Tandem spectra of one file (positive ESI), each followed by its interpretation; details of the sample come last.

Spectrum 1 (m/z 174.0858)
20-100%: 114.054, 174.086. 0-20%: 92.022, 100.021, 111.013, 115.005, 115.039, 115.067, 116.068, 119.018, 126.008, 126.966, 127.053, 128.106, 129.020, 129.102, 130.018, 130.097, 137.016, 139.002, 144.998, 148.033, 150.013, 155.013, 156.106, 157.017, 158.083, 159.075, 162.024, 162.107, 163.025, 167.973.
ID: Low-mass fragments fit 116.068 C5H10NO2+, 114.054 C5H8NO2+. Formula: undetermined. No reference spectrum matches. Observed at 0.3 min.

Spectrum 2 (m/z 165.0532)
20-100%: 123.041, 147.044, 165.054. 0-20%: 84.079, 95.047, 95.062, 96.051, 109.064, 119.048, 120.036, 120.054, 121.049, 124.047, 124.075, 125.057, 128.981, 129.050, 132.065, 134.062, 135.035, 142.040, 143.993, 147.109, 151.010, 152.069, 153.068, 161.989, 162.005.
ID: Mass differences fit C2H2O to 123.041, CH2O2 to 119.048. Fragments: 147.044 C9H7O2+, 119.048 C8H7O+, 109.064 C7H9O+. Tentative composition C9H9O3+. Observed at 0.4 min.

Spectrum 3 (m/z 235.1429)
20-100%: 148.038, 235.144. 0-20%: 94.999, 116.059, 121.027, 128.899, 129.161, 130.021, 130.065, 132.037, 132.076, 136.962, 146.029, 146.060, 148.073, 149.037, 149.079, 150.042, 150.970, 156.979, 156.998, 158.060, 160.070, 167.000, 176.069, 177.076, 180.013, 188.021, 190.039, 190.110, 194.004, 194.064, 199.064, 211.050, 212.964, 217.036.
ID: Mass differences fit C3H9N to 176.069. Likely formula C13H19N2O2 ([M]+, ion C13H19N2O2+). A better scan would help confirm this. Observed at 0.5 min.
Structure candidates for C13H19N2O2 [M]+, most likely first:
C[N+](C)(C)CCC1(O)C(=O)Nc2ccccc21 (in silico) (0.16)
other (0.84)

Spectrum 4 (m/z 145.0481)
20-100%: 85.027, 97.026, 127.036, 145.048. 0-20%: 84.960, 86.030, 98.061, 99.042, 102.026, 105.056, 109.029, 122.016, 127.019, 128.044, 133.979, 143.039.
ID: Mass differences fit H2O to 127.036, CH2O2 to 99.042, C2H4O2 to 85.027. Ion formula C6H9O4+; adduct and structure open. A better scan would help confirm this. Observed at 0.6 min.

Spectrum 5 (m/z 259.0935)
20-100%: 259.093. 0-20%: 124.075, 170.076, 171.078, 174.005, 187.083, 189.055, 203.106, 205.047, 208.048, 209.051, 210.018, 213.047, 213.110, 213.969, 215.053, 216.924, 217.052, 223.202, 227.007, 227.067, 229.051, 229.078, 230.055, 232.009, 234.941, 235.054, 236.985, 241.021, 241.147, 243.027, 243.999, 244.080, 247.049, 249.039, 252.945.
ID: Mass differences fit CH4O to 227.067. Peaks explained: 227.067 C12H12NaO3+, 189.055 C11H9O3+. Tentative composition C13H16NaO4+. Observed at 0.7 min.

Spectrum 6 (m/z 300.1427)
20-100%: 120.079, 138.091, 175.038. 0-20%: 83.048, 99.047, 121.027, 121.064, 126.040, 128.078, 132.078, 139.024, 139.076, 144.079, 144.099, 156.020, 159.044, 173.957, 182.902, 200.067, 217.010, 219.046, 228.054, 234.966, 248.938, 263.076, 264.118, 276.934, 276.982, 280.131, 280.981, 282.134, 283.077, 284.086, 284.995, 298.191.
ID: Mass differences fit C6H12O6 to 120.079. Likely formula C14H21NO6 ([M+H]+, ion C14H22NO6+). A better scan would help confirm this. Observed at 0.8 min.

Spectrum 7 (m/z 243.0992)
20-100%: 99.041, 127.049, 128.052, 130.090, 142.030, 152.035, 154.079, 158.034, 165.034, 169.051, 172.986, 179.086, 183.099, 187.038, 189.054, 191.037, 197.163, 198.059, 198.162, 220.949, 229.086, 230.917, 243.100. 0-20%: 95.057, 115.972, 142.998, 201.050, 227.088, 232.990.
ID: Mass differences fit C3H6 to 201.050. Ion formula C15H15O3+; adduct and structure open. A better scan would help confirm this. Observed at 1.0 min.

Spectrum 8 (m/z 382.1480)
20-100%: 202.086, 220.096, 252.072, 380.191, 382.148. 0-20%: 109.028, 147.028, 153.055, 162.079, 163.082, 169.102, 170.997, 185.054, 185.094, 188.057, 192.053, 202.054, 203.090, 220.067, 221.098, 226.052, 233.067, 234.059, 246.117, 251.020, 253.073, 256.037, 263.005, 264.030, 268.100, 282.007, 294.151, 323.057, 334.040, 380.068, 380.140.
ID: Tentative composition C18H24NO8+. Another ion of the same compound would help confirm this. Observed at 1.2 min.

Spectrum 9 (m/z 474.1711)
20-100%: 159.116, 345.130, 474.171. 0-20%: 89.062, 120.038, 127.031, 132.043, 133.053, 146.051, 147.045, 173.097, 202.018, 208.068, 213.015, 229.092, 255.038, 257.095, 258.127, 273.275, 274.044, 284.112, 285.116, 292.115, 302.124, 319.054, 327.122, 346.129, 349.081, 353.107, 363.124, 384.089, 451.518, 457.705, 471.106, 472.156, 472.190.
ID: Tentatively Folinic acid, Nc1nc(=O)c2c([nH]1)NCC(CNc1ccc(C(=O)NC(CCC(=O)O)C(=O)O)cc1)N2C=O (C20H23N7O7, [M+H]+). Class: Carboxylic acids and derivatives. A better scan would help confirm this. Observed at 1.4 min.
Structure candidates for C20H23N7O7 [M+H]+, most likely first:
Folinic acid, Nc1nc(=O)c2c([nH]1)NCC(CNc1ccc(C(=O)NC(CCC(=O)O)C(=O)O)cc1)N2C=O (0.68)
CN1C(=O)c2nc(N)nc(=O)n2CC1CNc1ccc(C(=O)NC(CCC(=O)O)C(=O)O)cc1 (0.04)
10-Formyltetrahydrofolate, Nc1nc2c(c(=O)[nH]1)NC(CN(C=O)c1ccc(C(=O)NC(CCC(=O)O)C(=O)O)cc1)CN2 (0.03)
other (0.25)

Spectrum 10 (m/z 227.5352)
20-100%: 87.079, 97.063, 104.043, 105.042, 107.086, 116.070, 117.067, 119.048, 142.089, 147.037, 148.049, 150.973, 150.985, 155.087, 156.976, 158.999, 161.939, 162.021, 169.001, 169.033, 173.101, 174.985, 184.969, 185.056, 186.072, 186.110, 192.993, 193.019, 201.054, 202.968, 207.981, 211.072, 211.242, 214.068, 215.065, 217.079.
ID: Formula: undetermined. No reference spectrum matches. Observed at 1.4 min.

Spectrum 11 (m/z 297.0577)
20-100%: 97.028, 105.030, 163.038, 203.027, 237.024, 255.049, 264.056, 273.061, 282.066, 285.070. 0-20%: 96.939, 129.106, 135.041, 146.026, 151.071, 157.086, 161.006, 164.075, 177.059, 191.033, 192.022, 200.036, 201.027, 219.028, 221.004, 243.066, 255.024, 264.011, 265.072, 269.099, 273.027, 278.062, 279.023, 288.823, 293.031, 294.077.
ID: Tentative composition C13H13O8+. A better scan would help confirm this. Much of the strong signal is not assigned to this ion. Observed at 1.6 min.

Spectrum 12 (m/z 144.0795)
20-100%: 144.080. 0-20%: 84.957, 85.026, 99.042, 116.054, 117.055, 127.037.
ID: Tentative composition C10H10N+. A better scan would help confirm this. Observed at 1.6 min.

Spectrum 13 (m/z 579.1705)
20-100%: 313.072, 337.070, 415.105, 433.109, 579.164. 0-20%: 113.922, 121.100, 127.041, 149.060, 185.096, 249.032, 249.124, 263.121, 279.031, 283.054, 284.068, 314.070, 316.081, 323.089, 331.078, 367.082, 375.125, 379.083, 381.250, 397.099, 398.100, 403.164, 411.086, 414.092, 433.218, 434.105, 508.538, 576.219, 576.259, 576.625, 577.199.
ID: Mass differences fit C6H10O4 to 433.109. Likely Vitexin-2''-O-rhamnoside, CC1OC(OC2C(c3c(O)cc(O)c4c(=O)cc(-c5ccc(O)cc5)oc34)OC(CO)C(O)C2O)C(O)C(O)C1O or a close isomer (C27H30O14, [M+H]+). Observed at 1.8 min.
Structure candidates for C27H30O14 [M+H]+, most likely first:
Vitexin-2''-O-rhamnoside, CC1OC(OC2C(c3c(O)cc(O)c4c(=O)cc(-c5ccc(O)cc5)oc34)OC(CO)C(O)C2O)C(O)C(O)C1O (0.44)
other (0.56)

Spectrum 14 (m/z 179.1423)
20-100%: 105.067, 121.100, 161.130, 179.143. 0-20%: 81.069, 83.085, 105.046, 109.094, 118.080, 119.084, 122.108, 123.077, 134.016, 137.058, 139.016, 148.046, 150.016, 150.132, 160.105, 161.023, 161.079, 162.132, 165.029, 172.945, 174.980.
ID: Mass differences fit H2O to 161.130. Low-mass fragments fit 121.100 C9H13+, 83.085 C6H11+. Formula: undetermined. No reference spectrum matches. Observed at 1.8 min.

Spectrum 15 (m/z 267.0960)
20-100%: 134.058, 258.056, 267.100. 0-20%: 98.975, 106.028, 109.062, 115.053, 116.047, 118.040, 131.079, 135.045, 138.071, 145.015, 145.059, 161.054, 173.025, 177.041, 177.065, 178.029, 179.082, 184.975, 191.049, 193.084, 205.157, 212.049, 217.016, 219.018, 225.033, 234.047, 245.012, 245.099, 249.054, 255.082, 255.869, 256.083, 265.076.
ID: Tentative composition C12H15N2O5+. A better scan would help confirm this. Observed at 1.8 min.
Structure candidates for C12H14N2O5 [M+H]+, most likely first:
CNc1ccccc1C(=O)NC(CC(=O)O)C(=O)O (in silico) (0.12)
other (0.88)

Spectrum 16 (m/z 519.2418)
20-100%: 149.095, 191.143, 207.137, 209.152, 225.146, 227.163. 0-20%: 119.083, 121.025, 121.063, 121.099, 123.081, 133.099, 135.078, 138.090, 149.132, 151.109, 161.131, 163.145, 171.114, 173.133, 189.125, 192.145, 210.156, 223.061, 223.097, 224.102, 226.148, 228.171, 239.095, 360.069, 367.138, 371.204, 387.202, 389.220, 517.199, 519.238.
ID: Tentative composition C24H39O12+. A better scan would help confirm this. Observed at 2.0 min.

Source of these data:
Species: Citrus sinensis
Instrument: maXis 4G
Preparation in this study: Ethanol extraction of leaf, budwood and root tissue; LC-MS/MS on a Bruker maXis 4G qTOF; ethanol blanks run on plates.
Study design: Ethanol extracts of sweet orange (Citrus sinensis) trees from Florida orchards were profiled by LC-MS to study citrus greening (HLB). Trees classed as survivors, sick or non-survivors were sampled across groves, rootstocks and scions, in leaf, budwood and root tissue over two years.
Run details: disease rating: 2.5; extract: ethanol; strain: Parson Brown scion; material: Leaf; setting: orchard grove; genotype: rootstock Sour Orange; health: Survivor
Project: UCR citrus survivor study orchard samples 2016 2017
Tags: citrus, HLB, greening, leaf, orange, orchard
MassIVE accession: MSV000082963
